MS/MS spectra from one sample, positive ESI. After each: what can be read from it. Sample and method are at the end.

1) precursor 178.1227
mz[91.0543]=12 "C7H7+"
mz[119.0492]=40 "C8H7O+"
mz[178.1227]=100 "C11H16NO+ precursor"
Assignment: Ion formula C11H16NO+; adduct and structure open. Eluted at 592 s.
Candidates for C11H16NO [M]+, with the chance of each: 28% trimethyl(phenacyl)azanium, C[N+](C)(C)CC(=O)c1ccccc1; 18% (2-formylphenyl)methyl-trimethylazanium, C[N+](C)(C)Cc1ccccc1C=O; 13% [(E)-2-(4-hydroxyphenyl)ethenyl]-trimethylazanium, C[N+](C)(C)C=Cc1ccc(O)cc1; 5% trimethyl-(4-methylbenzoyl)azanium, Cc1ccc(C(=O)[N+](C)(C)C)cc1; 36% other

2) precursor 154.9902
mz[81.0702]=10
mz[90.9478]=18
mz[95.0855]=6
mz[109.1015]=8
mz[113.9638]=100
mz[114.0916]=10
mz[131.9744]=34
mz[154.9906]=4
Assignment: Reads as iron adduct ion (FeC4H7N2O+). Eluted at 593 s.

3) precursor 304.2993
mz[91.0543]=40 "C7H7+"
mz[212.2374]=24 "C14H30N+"
mz[304.2994]=100 "C21H38N+ precursor"
Assignment: [M]+ of C21H38N: Benzododecinium, CCCCCCCCCCCC[N+](C)(C)Cc1ccccc1, or an isomer much like it. Eluted at 594 s.
Candidates for C21H38N [M]+, with the chance of each: 97% Benzododecinium, CCCCCCCCCCCC[N+](C)(C)Cc1ccccc1; 3% other

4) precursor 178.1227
mz[91.0543]=11 "C7H7+"
mz[119.0492]=41 "C8H7O+"
mz[178.1228]=100 "C11H16NO+ precursor"
Assignment: Ion formula C11H16NO+; adduct and structure open. Eluted at 598 s.

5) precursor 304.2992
mz[91.0543]=37 "C7H7+"
mz[212.2374]=22 "C14H30N+"
mz[304.2994]=100 "C21H38N+ precursor"
Assignment: [M]+ of C21H38N: Benzododecinium, CCCCCCCCCCCC[N+](C)(C)Cc1ccccc1, or an isomer much like it. Eluted at 599 s.
Candidates for C21H38N [M]+, with the chance of each: 97% Benzododecinium, CCCCCCCCCCCC[N+](C)(C)Cc1ccccc1; 3% other

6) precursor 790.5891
mz[86.0970]=4
mz[101.0961]=4 "C6H13O+"
mz[115.0753]=6 "C6H11O2+"
mz[117.0911]=100 "C6H13O2+"
mz[161.0437]=3
mz[175.1331]=41 "C9H19O3+"
mz[184.0733]=19 "C9H12O4+•"
mz[233.1745]=13 "C12H25O4+"
mz[341.4045]=4
mz[447.3518]=5
mz[576.4213]=4
mz[736.1295]=4
Assignment: [M+NH4]+ of C39H80O14, probably CC(O)COC(C)COC(C)COC(C)COC(C)COC(C)COC(C)COC(C)COC(C)COC(C)COC(C)COC(C)COC(C)CO. Eluted at 600 s.
Candidates for C39H80O14 [M+NH4]+, with the chance of each: 74% CC(O)COC(C)COC(C)COC(C)COC(C)COC(C)COC(C)COC(C)COC(C)COC(C)COC(C)COC(C)COC(C)CO; 26% other

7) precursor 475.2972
mz[251.0471]=71 "C12H12O4P+"
mz[307.1093]=69 "C16H20O4P+"
mz[363.1723]=100 "C20H28O4P+"
mz[363.2180]=4
mz[419.2373]=17 "C24H36O4P+"
Assignment: [M+H]+ of C28H43O4P; best candidate, uncertain: bis(2,4-ditert-butylphenyl) hydrogen phosphate, CC(C)(C)c1ccc(OP(=O)(O)Oc2ccc(C(C)(C)C)cc2C(C)(C)C)c(C(C)(C)C)c1. Likely class: Organic phosphoric acids and derivatives. Eluted at 602 s.
Candidates for C28H43O4P [M+H]+, with the chance of each: 59% bis(2,4-ditert-butylphenyl) hydrogen phosphate, CC(C)(C)c1ccc(OP(=O)(O)Oc2ccc(C(C)(C)C)cc2C(C)(C)C)c(C(C)(C)C)c1; 41% other

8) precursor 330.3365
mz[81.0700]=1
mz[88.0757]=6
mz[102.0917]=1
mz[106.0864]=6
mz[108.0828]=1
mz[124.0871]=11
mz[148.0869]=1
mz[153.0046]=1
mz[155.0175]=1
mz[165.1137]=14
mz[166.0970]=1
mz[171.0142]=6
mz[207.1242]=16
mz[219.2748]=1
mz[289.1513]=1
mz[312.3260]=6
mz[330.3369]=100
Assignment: Best ion formula, uncertain: C20H44NO2+. This scan alone may not settle the call. Eluted at 607 s.

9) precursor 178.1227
mz[91.0543]=11 "C7H7+"
mz[119.0493]=40 "C8H7O+"
mz[178.1228]=100 "C11H16NO+ precursor"
Assignment: Ion formula C11H16NO+; adduct and structure open. Eluted at 609 s.

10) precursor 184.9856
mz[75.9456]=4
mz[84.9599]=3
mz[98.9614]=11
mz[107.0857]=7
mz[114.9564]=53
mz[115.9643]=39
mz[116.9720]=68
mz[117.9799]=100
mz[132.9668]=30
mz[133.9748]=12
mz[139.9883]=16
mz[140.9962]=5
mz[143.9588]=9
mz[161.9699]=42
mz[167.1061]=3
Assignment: Likely inorganic or metal-containing ion. Eluted at 609 s.

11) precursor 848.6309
mz[99.0807]=4
mz[115.0753]=14 "C6H11O2+"
mz[117.0911]=100 "C6H13O2+"
mz[128.0827]=3
mz[175.1329]=56 "C9H19O3+"
mz[233.1751]=7 "C12H25O4+"
mz[447.3462]=5 "C28H47O4+"
mz[580.4407]=3
Assignment: [M+NH4]+ of C42H86O15, probably CC(O)COC(C)COC(C)COC(C)COC(C)COC(C)COC(C)COC(C)COC(C)COC(C)COC(C)COC(C)COC(C)COC(C)CO. Eluted at 614 s.
Candidates for C42H86O15 [M+NH4]+, with the chance of each: 78% CC(O)COC(C)COC(C)COC(C)COC(C)COC(C)COC(C)COC(C)COC(C)COC(C)COC(C)COC(C)COC(C)COC(C)CO; 22% other

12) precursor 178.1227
mz[91.0543]=11 "C7H7+"
mz[119.0493]=41 "C8H7O+"
mz[178.1228]=100 "C11H16NO+ precursor"
Assignment: Ion formula C11H16NO+; adduct and structure open. Eluted at 614 s.

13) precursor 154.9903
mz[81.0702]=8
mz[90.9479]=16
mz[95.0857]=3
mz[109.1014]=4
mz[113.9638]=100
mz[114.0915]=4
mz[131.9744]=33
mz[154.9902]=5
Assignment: Reads as iron adduct ion (FeC4H7N2O+). Eluted at 615 s.

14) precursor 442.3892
mz[85.1014]=2 "C6H13+"
mz[88.9196]=1
mz[116.0705]=1 "C5H10NO2+"
mz[129.8792]=1
mz[130.0867]=1 "C6H12NO2+"
mz[184.2059]=5 "C12H26N+"
mz[230.2120]=1 "C13H28NO2+"
mz[256.2264]=15 "C15H30NO2+"
mz[258.0271]=1
mz[302.2323]=6 "C16H32NO4+"
mz[367.2193]=1
mz[370.3685]=19 "C23H48NO2+"
mz[442.3896]=100 "C26H52NO4+ precursor"
Assignment: Best ion formula, uncertain: C26H52NO4+. Eluted at 619 s.

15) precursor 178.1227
mz[91.0543]=11 "C7H7+"
mz[119.0492]=40 "C8H7O+"
mz[178.1227]=100 "C11H16NO+ precursor"
Assignment: Ion formula C11H16NO+; adduct and structure open. Eluted at 619 s.

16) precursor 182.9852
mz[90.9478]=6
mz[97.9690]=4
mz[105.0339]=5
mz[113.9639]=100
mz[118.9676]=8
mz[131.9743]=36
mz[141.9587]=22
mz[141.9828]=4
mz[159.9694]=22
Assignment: Likely inorganic or metal-containing ion. Eluted at 623 s.

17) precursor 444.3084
mz[83.0858]=18 "C6H11+"
mz[89.0597]=5 "C4H9O2+"
mz[98.9843]=9 "H4O4P+"
mz[101.0962]=30 "C6H13O+"
mz[121.0649]=3
mz[124.9999]=4 "C2H6O4P+"
mz[133.0859]=3
mz[143.0106]=10 "C2H8O5P+"
mz[199.0731]=100 "C6H16O5P+"
mz[243.0987]=3
mz[299.1615]=81 "C12H28O6P+"
mz[315.1801]=6
mz[399.2510]=54 "C18H40O7P+"
Assignment: C20H47NO7P+; most likely C20H43O7P as [M+NH4]+. No structure assigned. Eluted at 624 s.
Candidates for C20H43O7P [M+NH4]+, with the chance of each: 10% CCCCCCOCCOP(=O)(OCCOCCCC)OCCOCCCC (in silico); 90% other

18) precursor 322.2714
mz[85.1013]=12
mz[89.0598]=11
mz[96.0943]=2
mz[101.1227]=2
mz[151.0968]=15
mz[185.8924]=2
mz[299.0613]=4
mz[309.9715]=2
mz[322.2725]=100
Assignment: Small ions: 89.0598 C4H9O2+, 85.1013 C6H13+. Possible markers: 89.0598 (polyethylene glycol unit). Eluted at 624 s.

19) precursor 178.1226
mz[91.0543]=11 "C7H7+"
mz[119.0492]=39 "C8H7O+"
mz[178.1227]=100 "C11H16NO+ precursor"
Assignment: Ion formula C11H16NO+; adduct and structure open. Eluted at 625 s.

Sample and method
Instrument: Q-Exactive
Study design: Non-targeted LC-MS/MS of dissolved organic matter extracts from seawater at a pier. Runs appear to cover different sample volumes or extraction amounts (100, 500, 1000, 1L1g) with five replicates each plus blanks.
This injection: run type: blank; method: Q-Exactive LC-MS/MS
Project: DOM Scripps Pier - 02162016
